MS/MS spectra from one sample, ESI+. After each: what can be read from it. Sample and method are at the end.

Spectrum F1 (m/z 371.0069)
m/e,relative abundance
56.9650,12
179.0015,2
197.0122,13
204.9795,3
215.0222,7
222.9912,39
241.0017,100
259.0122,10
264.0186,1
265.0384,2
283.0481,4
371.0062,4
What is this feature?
Likely metal adduct ion. Estimated probability 0.71. RT = 9.1 min

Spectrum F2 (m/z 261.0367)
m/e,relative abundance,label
112.0393,6,
113.0210,12,C3H6NaO3+ loss of C8H4O3
189.0155,13,C8H6NaO4+ loss of C3H4O2
261.0369,100,C11H10NaO6+ precursor
Identity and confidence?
Best ion formula, uncertain: C11H10NaO6+. Estimated probability 0.50. RT = 10.5 min.
Structure candidates for C11H10O6 [M+Na]+, most likely first: 2-(2-carboxyethoxycarbonyl)benzoic acid, O=C(O)CCOC(=O)c1ccccc1C(=O)O 27%; other 73%

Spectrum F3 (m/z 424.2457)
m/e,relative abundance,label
114.1279,7,C7H16N+
172.1332,7,C9H18NO2+
184.0735,8,C5H15NO4P+
186.1493,12,C10H20NO2+
202.0993,14,
220.1096,9,C9H19NO3P+
246.1256,13,C11H21NO3P+ loss of C8H18O4
292.2265,8,C18H30NO2+ loss of CH9O5P
293.2110,13,C18H29O3+ loss of CH10NO4P
328.2036,8,C17H31NO3P+ loss of C2H8O4
346.2141,10,C17H33NO4P+ loss of C2H6O3
364.2237,27,C17H35NO5P+ loss of C2H4O2
406.2345,20,C19H37NO6P+ loss of H2O
424.2460,100,C19H39NO7P+ precursor
What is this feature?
Best ion formula, uncertain: C19H39NO7P+. A better scan would help confirm this. Estimated probability 0.73. RT = 12.2 min

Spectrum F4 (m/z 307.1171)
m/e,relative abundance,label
54.0855,4,
67.0546,6,C5H7+
71.0491,11,C4H7O+
74.9458,4,
85.9938,6,
92.0805,7,
113.0597,100,C6H9O2+ loss of C8H11NaO4
141.0909,75,C8H13O2+ loss of C6H7NaO4
149.0234,14,C8H5O3+ loss of C6H15NaO3
200.8920,5,
266.1729,83,
307.1160,13,C14H20NaO6+ precursor
Which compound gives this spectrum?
Best ion formula, uncertain: C14H20NaO6+. Estimated probability 0.52. RT = 13.1 min

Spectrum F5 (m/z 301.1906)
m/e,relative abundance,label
60.0446,15,C2H6NO+
60.0808,5,C3H10N+
69.0701,5,C5H9+
81.0701,6,C6H9+
86.0965,8,C5H12N+
94.1253,4,
95.0856,5,C7H11+
104.1069,100,C5H14NO+ loss of C13H11NO
184.0737,11,
262.1950,7,
301.1896,10,C18H25N2O2+ precursor
Which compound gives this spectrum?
Ion C18H25N2O2+, likely [M+H]+ of C18H24N2O2; structure open. Estimated probability 0.81. RT = 14.0 min

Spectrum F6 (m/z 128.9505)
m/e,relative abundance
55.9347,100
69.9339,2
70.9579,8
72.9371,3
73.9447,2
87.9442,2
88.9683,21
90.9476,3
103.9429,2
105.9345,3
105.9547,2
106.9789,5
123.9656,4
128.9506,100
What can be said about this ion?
Likely inorganic or metal-containing ion. Estimated probability 0.80. RT = 18.7 min

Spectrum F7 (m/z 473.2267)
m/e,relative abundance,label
85.1115,2,
98.0454,2,
101.9302,2,
176.9925,26,C3H7NaO5P+
184.0731,3,
437.2062,100,
455.2166,76,C21H37NaO7P+ loss of H2O
455.2683,1,
473.2288,14,C21H39NaO8P+ precursor
Best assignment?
Tentatively the lipid LPA 18:2;O (C21H39O8P, [M+Na]+). Another ion of the same compound would help confirm this. Estimated probability 0.66. RT = 12.6 min

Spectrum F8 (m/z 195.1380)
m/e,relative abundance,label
67.0545,19,C5H7+ loss of C7H12O2
81.0336,12,C5H5O+ loss of C7H14O
81.0699,40,C6H9+ loss of C6H10O2
91.0541,13,C7H7+ loss of C5H12O2
93.0698,24,C7H9+ loss of C5H10O2
95.0856,17,C7H11+ loss of C5H8O2
107.0855,14,C8H11+ loss of C4H8O2
121.0651,12,C8H9O+ loss of C4H10O
133.1013,27,C10H13+ loss of C2H6O2
135.1168,38,C10H15+ loss of C2H4O2
149.1326,25,C11H17+ loss of CH2O2
159.1164,22,C12H15+ loss of 2 H2O
177.1273,30,C12H17O+ loss of H2O
195.1377,100,C12H19O2+ precursor
Which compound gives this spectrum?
Composition C12H19O2+; not identified further. A better scan would help confirm this. Estimated probability 0.90. RT = 13.2 min

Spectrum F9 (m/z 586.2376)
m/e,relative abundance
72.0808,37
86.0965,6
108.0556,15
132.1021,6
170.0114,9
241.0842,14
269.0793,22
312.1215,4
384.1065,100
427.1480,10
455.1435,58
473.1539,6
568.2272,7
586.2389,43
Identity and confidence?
Formula candidates: C28H31F3N7O4+ (97% of fragment height); C29H36N3O10+ (92% of fragment height). If right, neutral C28H30F3N7O4, [M+H]+. If C28H31F3N7O4+: peaks explained: 568.2272 C28H29F3N7O3+, 427.1480 C21H18F3N6O+, 384.1065 C19H13F3N5O+, 269.0793 C9H10FN6O3+, 132.1021 C6H14NO2+, 108.0556 C5H6N3+, 86.0965 C5H12N+, 72.0808 C4H10N+. RT = 10.2 min

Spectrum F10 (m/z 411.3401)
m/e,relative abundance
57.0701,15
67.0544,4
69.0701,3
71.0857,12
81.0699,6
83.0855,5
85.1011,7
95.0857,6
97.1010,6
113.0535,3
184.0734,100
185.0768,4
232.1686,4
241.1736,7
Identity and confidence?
Small ions: 97.1010 C7H13+, 95.0857 C7H11+, 85.1011 C6H13+, 81.0699 C6H9+, 71.0857 C5H11+, 57.0701 C4H9+. RT = 14.3 min

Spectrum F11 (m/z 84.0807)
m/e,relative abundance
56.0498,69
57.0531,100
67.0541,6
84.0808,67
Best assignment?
Ion C5H10N+, likely [M+H]+ of C5H9N; structure open. RT = 15.0 min

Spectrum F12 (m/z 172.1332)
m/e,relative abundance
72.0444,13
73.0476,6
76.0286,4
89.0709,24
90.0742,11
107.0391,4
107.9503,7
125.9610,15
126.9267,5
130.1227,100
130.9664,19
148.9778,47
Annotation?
Composition C9H18NO2+; not identified further. Another ion of the same compound would help confirm this. RT = 11.8 min

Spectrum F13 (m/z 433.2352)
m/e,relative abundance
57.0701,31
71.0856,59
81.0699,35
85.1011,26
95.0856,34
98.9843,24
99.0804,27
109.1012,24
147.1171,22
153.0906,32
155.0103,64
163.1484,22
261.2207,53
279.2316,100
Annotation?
Formula candidates: C21H38O7P+ (96% of fragment height). If right, neutral C21H37O7P, [M+H]+. If C21H38O7P+: peaks explained: 279.2316 C18H31O2+, 261.2207 C18H29O+, 163.1484 C12H19+, 155.0103 C3H8O5P+, 153.0906 C9H13O2+, 147.1171 C11H15+, 109.1012 C8H13+, 99.0804 C6H11O+, 98.9843 H4O4P+, 95.0856 C7H11+, 85.1011 C6H13+, 81.0699 C6H9+, 71.0856 C5H11+, 57.0701 C4H9+. RT = 13.1 min

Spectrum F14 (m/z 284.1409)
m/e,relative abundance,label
220.0273,4,
235.0889,5,C14H16ClO+ loss of CH7NO
266.1306,43,C15H21ClNO+ loss of H2O
284.1399,100,C15H23ClNO2+ precursor
Identity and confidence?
Ion C15H23ClNO2+, likely [M+H]+ of C15H22ClNO2; structure open. Estimated probability 0.87. RT = 11.4 min

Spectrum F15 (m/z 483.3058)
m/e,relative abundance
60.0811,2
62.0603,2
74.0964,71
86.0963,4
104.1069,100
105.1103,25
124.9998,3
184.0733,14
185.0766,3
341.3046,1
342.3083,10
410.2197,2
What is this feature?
Formula candidates: C25H43N2O7+ (73% of fragment height). Small ions: 104.1069 C5H14NO+, 74.0964 C4H12N+. Commonly read as 104.1069 (choline), though other structures fit. RT = 14.3 min

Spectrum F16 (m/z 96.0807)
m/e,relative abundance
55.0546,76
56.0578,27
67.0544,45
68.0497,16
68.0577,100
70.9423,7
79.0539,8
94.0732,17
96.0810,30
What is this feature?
Mass differences fit C2H4 to 68.0497. Small ions: 79.0539 C6H7+, 68.0497 C4H6N+, 67.0544 C5H7+, 55.0546 C4H7+. RT = 10.8 min

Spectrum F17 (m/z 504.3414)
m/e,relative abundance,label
56.0377,1,
86.0964,11,C5H12N+
104.1069,60,C5H14NO+
146.9819,3,
184.0734,3,
341.3054,1,
401.2420,1,
443.2517,1,
445.2685,100,C21H43NaO6P+ loss of C3H9N
461.2638,9,
504.3438,24,C24H52NNaO6P+ precursor
Best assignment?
Likely the lipid LPC O-16:0 (C24H52NO6P, [M+Na]+). Estimated probability 0.82. RT = 14.3 min

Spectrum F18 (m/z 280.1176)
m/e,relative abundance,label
60.9367,3,
69.9862,2,
86.0964,100,C5H12N+ loss of C9H6O5
116.9430,3,
132.1018,59,C6H14NO2+ loss of C8H4O3
149.0232,94,C8H5O3+ loss of C6H13NO2
152.8663,3,
160.0392,28,C9H6NO2+ loss of C5H12O3
216.1018,30,C13H14NO2+ loss of CH2O2 + H2O
234.1119,8,C13H16NO3+ loss of CH2O2
262.1069,6,C14H16NO4+ loss of H2O
Annotation?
Tentatively 2-[[(1S)-1-carboxy-3-methylbutyl]carbamoyl]benzoic acid, CC(C)CC(NC(=O)c1ccccc1C(=O)O)C(=O)O or a related isomer (C14H17NO5, [M+H]+). Estimated probability 0.57. RT = 11.1 min.
Structure candidates for C14H17NO5 [M+H]+, most likely first: 2-[[(1S)-1-carboxy-3-methylbutyl]carbamoyl]benzoic acid, CC(C)CC(NC(=O)c1ccccc1C(=O)O)C(=O)O 57%; CCC(C)C(NC(=O)c1ccccc1C(=O)O)C(=O)O (in silico) 3%; other 40%

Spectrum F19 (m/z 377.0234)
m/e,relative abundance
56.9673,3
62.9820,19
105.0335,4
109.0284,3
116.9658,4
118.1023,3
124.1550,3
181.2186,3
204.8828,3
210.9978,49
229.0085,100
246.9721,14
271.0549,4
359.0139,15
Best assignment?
Formula candidates: C15H9N2O10+ (62% of fragment height). Mass differences fit H2O to 359.0139. RT = 9.1 min

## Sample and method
Sample origin: Homo sapiens
Run details: material: serum (reference material SRM 909c); method: LC-MS/MS positive, data-dependent MS2 setting IE0
Dataset: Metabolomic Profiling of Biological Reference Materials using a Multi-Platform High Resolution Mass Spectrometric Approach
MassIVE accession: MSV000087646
